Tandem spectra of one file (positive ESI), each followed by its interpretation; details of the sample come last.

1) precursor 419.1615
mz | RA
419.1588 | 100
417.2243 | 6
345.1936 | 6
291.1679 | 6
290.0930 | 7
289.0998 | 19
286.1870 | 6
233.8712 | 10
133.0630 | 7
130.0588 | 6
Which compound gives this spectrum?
Unassigned. RT = 5.2 min

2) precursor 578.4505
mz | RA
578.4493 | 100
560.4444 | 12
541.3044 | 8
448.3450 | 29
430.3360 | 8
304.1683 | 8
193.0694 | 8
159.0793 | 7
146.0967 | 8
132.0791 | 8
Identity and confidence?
Ion formula C33H60N3O5+; adduct and structure open. This scan alone may not settle the call. RT = 4.9 min

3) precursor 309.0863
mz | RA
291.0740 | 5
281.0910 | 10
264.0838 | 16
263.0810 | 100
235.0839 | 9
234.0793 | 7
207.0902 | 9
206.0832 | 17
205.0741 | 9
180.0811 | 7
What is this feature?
[M+H]+ of C17H12N2O4, probably Flazin, O=C(O)c1cc2c([nH]c3ccccc32)c(-c2ccc(CO)o2)n1. Class: Harmala alkaloids. Confidence 0.81. RT = 4.9 min.
Peaks: 180.0811 C13H10N+; 205.0741 C14H9N2+; 206.0832 C14H10N2+•; 207.0902 C14H11N2+; 235.0839 C15H11N2O+ loss of C2H2O3; 263.0810 C16H11N2O2+ loss of CH2O2; 281.0910 C16H13N2O3+ loss of CO; 291.0740 C17H11N2O3+ loss of H2O
Possible structures for C17H12N2O4 [M+H]+ (probability): Flazin, O=C(O)c1cc2c([nH]c3ccccc32)c(-c2ccc(CO)o2)n1: 81%; something else: 19%

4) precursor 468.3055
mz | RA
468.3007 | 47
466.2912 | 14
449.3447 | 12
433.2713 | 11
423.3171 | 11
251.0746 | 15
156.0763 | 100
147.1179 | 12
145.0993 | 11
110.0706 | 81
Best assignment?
No annotation. RT = 4.9 min

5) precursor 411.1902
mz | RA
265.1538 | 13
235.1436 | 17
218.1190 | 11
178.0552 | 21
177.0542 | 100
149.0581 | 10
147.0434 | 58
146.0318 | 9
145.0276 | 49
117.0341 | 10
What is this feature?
[M+H]+ of C23H26N2O5, probably COc1cc(C=CC(=O)NCCCCNC(=O)C=Cc2ccc(O)cc2)ccc1O. Class: Cinnamic acids and derivatives. Confidence 0.70. RT = 5.0 min.
Peaks: 117.0341 C8H5O+; 145.0276 C9H5O2+; 147.0434 C9H7O2+ coumaroyl acylium; 149.0581 C9H9O2+; 177.0542 C10H9O3+ feruloyl acylium; 235.1436 C13H19N2O2+ (piece *NCCCCNC(=O)C=Cc1ccc(O)cc1); 265.1538 C14H21N2O3+
Possible structures for C23H26N2O5 [M+H]+ (probability): COc1cc(C=CC(=O)NCCCCNC(=O)C=Cc2ccc(O)cc2)ccc1O: 70%; Coumaroyl feruloylputrescine, COc1cc(C=CC(=O)N(CCCCN)C(=O)C=Cc2ccc(O)cc2)ccc1O: 4%; something else: 26%

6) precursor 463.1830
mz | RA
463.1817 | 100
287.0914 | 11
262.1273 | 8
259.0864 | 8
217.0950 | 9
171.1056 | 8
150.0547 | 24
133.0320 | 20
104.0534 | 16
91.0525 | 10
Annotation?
[M+Na]+ of C24H28N2O6; best candidate, uncertain: Diferuloyl putrescine, COc1cc(C=CC(=O)NCCCCNC(=O)C=Cc2ccc(O)c(OC)c2)ccc1O. Another ion of the same compound would help confirm this. Confidence 0.66. RT = 4.9 min.
Peaks: 150.0547 C8H8NO2+; 259.0864 C17H11N2O+; 262.1273 C11H20NO6+; 287.0914 C16H15O5+; 463.1817 C24H28N2NaO6+ (precursor)

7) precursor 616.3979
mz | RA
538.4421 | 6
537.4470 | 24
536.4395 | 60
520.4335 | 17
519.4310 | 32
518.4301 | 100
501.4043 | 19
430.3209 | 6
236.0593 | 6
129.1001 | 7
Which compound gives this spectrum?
Ion C31H58N3O7S+, likely [M+H]+ of C31H57N3O7S; structure open. Confidence 0.82. RT = 5.1 min.
Peaks: 501.4043 C28H57N2O3S+; 518.4301 C31H56N3O3+ loss of H2O4S; 536.4395 C31H58N3O4+ loss of SO3
Possible structures for C31H57N3O7S [M+H]+ (probability): CC(CCC(=O)NCCCCNCCCN)C1CCC2C3C(O)CC4CC(OS(=O)(=O)O)CCC4(C)C3CC(O)C12C (in silico): 7%; CC(CCC(=O)NCCCNCCCCN)C1CCC2C3C(O)CC4CC(OS(=O)(=O)O)CCC4(C)C3CC(O)C12C (in silico): 7%; something else: 86%

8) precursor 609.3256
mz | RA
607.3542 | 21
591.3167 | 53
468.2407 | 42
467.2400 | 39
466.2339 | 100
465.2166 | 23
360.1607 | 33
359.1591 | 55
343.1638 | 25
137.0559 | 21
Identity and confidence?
Ion C33H45N4O7+, likely [M+H]+ of C33H44N4O7; structure open. Class: Tetrapyrroles and derivatives. This scan alone may not settle the call. Confidence 0.89. RT = 4.9 min.
Peaks: 137.0559 C3H9N2O4+; 343.1638 C19H23N2O4+; 359.1591 C19H23N2O5+; 360.1607 C14H24N4O7+•; 465.2166 C30H29N2O3+; 468.2407 C30H32N2O3+•; 591.3167 C33H43N4O6+ loss of H2O

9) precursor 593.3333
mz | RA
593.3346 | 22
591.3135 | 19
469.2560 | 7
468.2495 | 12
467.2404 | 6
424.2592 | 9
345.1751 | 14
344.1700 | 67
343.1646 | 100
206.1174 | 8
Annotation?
[M+H]+ of C33H44N4O6; best candidate, uncertain: Urobilinogen, CCC1=C(C)C(Cc2[nH]c(Cc3[nH]c(CC4NC(=O)C(C)=C4CC)c(C)c3CCC(=O)O)c(CCC(=O)O)c2C)NC1=O. Class: Tetrapyrroles and derivatives. Confidence 0.52. RT = 5.4 min.
Peaks: 206.1174 C12H16NO2+; 343.1646 C19H23N2O4+; 467.2404 C28H35O6+; 469.2560 C28H37O6+; 593.3346 C33H45N4O6+ (precursor)
Possible structures for C33H44N4O6 [M+H]+ (probability): Urobilinogen, CCC1=C(C)C(Cc2[nH]c(Cc3[nH]c(CC4NC(=O)C(C)=C4CC)c(C)c3CCC(=O)O)c(CCC(=O)O)c2C)NC1=O: 52%; CCC=C(C)C(Cc1[nH]c(C=C2N=C(CC3NC(=O)C(C)=C3CC)C(C)=C2CCC(=O)O)c(CCC(=O)O)c1C)NC=O: 9%; CCC1=C(C)C(Cc2[nH]c(Cc3[nH]c(CC4NC(=O)C(CC)=C4C)c(C)c3CCC(=O)O)c(CCC(=O)O)c2C)NC1=O: 7%; something else: 32%

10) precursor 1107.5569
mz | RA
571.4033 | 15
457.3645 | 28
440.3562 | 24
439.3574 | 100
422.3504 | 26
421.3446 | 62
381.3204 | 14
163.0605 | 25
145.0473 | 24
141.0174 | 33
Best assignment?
Tentatively CC1(C)CC2C3=CCC4C5(C)CCC(OC6OC(C(=O)O)C(O)C(O)C6OC6OC(CO)C(O)C(O)C6O)C(C)(CO)C5CCC4(C)C3(C)CCC2(C)C(OC2OCC(O)C(O)C2OC2OC(CO)C(O)C(O)C2O)C1O or a related isomer (C53H86O24, [M+H]+). Confidence 0.52. RT = 4.8 min.
Peaks: 141.0174 C6H5O4+; 163.0605 C6H11O5+; 421.3446 C30H45O+; 439.3574 C30H47O2+; 457.3645 C30H49O3+
Possible structures for C53H86O24 [M+H]+ (probability): Soyasaponin A2, CC1(C)CC2C3=CCC4C5(C)CCC(OC6OC(C(=O)O)C(O)C(O)C6OC6OC(CO)C(O)C(O)C6O)C(C)(CO)C5CCC4(C)C3(C)CCC2(C)C(OC2OCC(O)C(OC3OC(CO)C(O)C(O)C3O)C2O)C1O: 30%; CC1(C)CC2C3=CCC4C5(C)CCC(OC6OC(C(=O)O)C(O)C(O)C6OC6OC(CO)C(O)C(O)C6O)C(C)(CO)C5CCC4(C)C3(C)CCC2(C)C(OC2OCC(O)C(O)C2OC2OC(CO)C(O)C(O)C2O)C1O: 15%; CC1(C)CC2C3=CCC4C5(C)CCC(OC6OC(C(=O)O)C(O)C(O)C6OC6OC(CO)C(O)C(O)C6OC6OC(CO)C(O)C(O)C6O)C(C)(CO)C5CCC4(C)C3(C)CCC2(C)C(OC2OCC(O)C(O)C2O)C1O: 10%; something else: 45%

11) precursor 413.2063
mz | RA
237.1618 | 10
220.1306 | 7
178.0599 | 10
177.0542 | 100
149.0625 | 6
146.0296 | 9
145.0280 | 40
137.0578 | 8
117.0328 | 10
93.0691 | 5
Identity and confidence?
Ion C23H29N2O5+, likely [M+H]+ of C23H28N2O5; structure open. Confidence 0.78. RT = 4.7 min.
Peaks: 93.0691 C7H9+; 117.0328 C8H5O+; 137.0578 C8H9O2+; 145.0280 C9H5O2+; 177.0542 C10H9O3+; 220.1306 C13H18NO2+; 237.1618 C18H21+

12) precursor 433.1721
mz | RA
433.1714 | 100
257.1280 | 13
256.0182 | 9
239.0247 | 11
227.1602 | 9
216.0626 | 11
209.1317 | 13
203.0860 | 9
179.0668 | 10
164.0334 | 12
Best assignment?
Ion formula probably C23H26N2NaO5+. Confidence 0.53. RT = 5.0 min.
Peaks: 164.0334 C8H6NO3+; 179.0668 C8H12NaO3+; 203.0860 C16H11+; 209.1317 C16H17+; 216.0626 C10H11NNaO3+; 433.1714 C23H26N2NaO5+ (precursor)

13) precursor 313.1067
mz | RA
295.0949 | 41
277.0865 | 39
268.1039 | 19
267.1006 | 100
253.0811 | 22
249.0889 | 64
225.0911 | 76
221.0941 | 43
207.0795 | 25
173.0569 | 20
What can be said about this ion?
Ion C18H17O5+, likely [M+H]+ of C18H16O5; structure open. Confidence 0.89. RT = 4.6 min.
Peaks: 207.0795 C15H11O+; 221.0941 C16H13O+ loss of C2H4O4; 225.0911 C15H13O2+ loss of C3H4O3; 249.0889 C17H13O2+ loss of CH2O2 + H2O; 267.1006 C17H15O3+ loss of CH2O2; 277.0865 C18H13O3+ loss of 2 H2O; 295.0949 C18H15O4+ loss of H2O

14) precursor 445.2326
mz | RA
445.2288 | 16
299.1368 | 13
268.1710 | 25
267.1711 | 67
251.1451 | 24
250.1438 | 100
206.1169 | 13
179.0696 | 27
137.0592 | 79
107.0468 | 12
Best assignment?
Ion formula probably C24H33N2O6+. Confidence 0.57. RT = 4.4 min.
Peaks: 137.0592 C8H9O2+; 179.0696 C10H11O3+; 206.1169 C12H16NO2+; 250.1438 C14H20NO3+; 267.1711 C19H23O+; 299.1368 C17H19N2O3+; 445.2288 C24H33N2O6+ (precursor)
Possible structures for C24H32N2O6 [M+H]+ (probability): JBIR-94, COc1cc(CCC(=O)NCCCCNC(=O)CCc2ccc(O)c(OC)c2)ccc1O: 39%; something else: 61%

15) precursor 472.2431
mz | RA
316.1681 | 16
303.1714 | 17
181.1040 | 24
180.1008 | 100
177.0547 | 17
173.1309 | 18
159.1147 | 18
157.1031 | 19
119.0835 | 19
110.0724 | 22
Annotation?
No annotation. RT = 5.1 min

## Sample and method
Species: Mus musculus
Acquired on: maXis
Preparation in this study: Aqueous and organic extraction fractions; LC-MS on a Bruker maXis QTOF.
Material: stool
Extract: aqueous
Data set: Mouse dataset
Repository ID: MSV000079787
